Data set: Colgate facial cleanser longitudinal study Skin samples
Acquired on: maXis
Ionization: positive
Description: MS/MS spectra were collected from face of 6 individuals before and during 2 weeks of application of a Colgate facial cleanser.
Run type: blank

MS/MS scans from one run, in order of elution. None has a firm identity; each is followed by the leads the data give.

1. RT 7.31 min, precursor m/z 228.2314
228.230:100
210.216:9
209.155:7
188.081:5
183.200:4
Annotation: Ion formula probably C14H30NO+. This scan alone may not settle the call.

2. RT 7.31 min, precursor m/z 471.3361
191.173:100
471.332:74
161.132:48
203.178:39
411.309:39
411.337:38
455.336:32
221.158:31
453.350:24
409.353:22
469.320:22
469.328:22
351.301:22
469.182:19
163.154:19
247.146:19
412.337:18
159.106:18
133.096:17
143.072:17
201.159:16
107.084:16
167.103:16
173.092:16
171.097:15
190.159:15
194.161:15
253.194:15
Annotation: Low-mass fragments fit 163.154 C6H19N4O+, 161.132 C12H17+, 133.096 C5H13N2O2+. No confident formula. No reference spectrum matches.

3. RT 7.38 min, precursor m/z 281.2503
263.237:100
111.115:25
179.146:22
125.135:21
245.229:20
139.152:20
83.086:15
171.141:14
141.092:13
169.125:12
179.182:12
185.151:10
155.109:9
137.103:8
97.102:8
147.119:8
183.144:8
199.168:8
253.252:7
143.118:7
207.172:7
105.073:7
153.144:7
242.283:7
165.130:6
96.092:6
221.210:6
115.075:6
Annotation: Neutral losses: 2 H2O to 245.229. Low-mass fragments fit 141.092 C8H13O2+, 97.102 C7H13+. No confident formula. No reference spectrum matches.

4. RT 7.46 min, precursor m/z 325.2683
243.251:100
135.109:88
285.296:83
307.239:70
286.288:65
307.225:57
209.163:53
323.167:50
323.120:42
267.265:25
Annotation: Composition C18H38NaO3+; not identified further. This ion alone may not settle the call.

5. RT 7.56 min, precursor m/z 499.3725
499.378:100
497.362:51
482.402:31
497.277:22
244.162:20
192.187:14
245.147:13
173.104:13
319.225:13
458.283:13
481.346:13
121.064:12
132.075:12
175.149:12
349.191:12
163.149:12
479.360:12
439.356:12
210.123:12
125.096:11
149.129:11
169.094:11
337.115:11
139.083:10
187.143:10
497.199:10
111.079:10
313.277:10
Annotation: Ion formula probably C30H52NaO4+. This scan alone may not settle the call.

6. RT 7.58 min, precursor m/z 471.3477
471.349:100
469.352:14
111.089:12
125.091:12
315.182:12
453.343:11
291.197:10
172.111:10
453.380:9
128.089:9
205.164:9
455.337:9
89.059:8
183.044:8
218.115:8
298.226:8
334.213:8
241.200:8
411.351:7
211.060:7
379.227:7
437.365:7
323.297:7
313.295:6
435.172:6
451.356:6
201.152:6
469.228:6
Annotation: Ion formula probably C30H47O4+.

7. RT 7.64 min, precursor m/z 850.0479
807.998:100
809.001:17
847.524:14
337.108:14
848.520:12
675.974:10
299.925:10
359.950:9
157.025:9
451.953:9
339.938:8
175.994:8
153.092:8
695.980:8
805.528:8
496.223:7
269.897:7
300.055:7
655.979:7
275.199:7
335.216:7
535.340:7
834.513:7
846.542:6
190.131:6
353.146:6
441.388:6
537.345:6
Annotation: Neutral losses: C3H6 to 807.998. Low-mass fragments fit 153.092 C9H13O2+. No confident formula. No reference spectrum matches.

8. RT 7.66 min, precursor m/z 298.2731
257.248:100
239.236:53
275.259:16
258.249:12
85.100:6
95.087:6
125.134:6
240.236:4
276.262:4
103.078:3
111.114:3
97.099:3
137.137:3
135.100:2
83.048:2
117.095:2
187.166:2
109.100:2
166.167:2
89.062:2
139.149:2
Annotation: Composition C18H36NO2+; not identified further. This scan alone may not settle the call.
Peaks:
m/z 257.248 C16H33O2+
m/z 239.236 C16H31O+
m/z 85.100 C6H13+

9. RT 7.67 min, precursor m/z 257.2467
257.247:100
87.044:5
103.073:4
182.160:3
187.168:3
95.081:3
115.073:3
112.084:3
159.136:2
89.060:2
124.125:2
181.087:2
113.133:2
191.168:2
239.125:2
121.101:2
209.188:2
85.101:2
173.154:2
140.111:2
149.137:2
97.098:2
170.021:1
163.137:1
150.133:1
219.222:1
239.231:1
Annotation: C16H33O2+; most likely C16H32O2 as [M+H]+. No structure assigned.

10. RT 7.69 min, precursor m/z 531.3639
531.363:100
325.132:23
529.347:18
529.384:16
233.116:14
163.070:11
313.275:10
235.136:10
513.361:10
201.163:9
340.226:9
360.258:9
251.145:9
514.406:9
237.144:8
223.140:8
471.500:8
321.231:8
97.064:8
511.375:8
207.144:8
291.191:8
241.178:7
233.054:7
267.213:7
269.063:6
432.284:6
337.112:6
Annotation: Ion formula probably C32H51O6+. This scan alone may not settle the call.

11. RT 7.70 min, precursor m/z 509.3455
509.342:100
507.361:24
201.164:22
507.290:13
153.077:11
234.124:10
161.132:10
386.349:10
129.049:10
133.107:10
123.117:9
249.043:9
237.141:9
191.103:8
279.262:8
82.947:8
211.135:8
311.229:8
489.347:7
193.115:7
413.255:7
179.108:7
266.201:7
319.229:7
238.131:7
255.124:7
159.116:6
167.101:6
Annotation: Low-mass fragments fit 161.132 C12H17+, 159.116 C12H15+, 123.117 C9H15+. No confident formula. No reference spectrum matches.

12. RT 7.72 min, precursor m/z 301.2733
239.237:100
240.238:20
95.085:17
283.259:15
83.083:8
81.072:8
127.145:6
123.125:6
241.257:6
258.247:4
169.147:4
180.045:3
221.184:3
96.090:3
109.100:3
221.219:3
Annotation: Ion formula probably C18H37O3+. This scan alone may not settle the call.
Peaks:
m/z 239.237 C16H31O+
m/z 95.085 C7H11+
Possible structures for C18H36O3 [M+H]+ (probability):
0.07 2-hydroxyoctadecanoate, CCCCCCCCCCCCCCCCC(O)C(=O)O
0.03 4-[2-(2-hydroxyethoxy)ethyl]-2,2-dimethyldodecan-3-one, CCCCCCCCC(CCOCCO)C(=O)C(C)(C)C
0.90 none of these

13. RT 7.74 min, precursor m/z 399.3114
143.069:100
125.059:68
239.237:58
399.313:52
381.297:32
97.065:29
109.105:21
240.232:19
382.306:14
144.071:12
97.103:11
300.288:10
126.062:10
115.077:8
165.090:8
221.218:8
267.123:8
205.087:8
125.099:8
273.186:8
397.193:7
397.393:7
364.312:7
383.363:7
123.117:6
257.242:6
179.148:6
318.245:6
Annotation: C23H43O5+; most likely C23H42O5 as [M+H]+. No structure assigned.
Peaks:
m/z 399.313 precursor
m/z 381.297 C23H41O4+
m/z 239.237 C16H31O+
m/z 165.090 C10H13O2+
m/z 143.069 C7H11O3+
m/z 125.059 C7H9O2+
m/z 123.117 C9H15+
m/z 97.065 C6H9O+

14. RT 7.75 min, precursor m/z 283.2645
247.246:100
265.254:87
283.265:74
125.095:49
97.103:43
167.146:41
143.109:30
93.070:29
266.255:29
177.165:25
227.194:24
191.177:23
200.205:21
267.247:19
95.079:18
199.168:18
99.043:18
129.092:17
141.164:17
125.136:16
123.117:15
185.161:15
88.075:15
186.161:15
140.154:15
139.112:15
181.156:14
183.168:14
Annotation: Ion formula probably C18H35O2+.

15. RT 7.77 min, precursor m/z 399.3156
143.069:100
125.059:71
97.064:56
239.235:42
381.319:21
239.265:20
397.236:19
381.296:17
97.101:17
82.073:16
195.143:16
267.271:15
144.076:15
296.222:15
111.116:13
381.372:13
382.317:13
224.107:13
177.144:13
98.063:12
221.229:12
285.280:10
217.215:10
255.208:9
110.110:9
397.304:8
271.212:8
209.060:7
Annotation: Low-mass fragments fit 111.116 C8H15+, 97.101 C7H13+. No confident formula. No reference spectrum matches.

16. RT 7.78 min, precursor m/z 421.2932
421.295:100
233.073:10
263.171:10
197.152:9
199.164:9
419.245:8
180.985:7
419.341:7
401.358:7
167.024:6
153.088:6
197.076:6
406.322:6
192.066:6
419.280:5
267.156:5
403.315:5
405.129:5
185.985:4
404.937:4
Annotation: Ion formula probably C23H42NaO5+. This ion alone may not settle the call.

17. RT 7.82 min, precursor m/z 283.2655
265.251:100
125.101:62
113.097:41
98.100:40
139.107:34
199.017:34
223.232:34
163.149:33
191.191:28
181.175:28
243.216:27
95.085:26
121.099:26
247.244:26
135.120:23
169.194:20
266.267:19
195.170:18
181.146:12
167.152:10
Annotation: Neutral losses: 2 H2O to 247.244. Low-mass fragments fit 113.097 C7H13O+. No confident formula. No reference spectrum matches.

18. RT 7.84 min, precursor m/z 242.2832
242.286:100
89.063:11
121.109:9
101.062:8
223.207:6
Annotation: Ion formula probably C16H36N+.

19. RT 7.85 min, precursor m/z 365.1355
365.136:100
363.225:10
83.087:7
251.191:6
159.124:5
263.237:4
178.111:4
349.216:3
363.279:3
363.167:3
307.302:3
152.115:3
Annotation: Ion formula probably C20H22NaO5+. This scan alone may not settle the call.
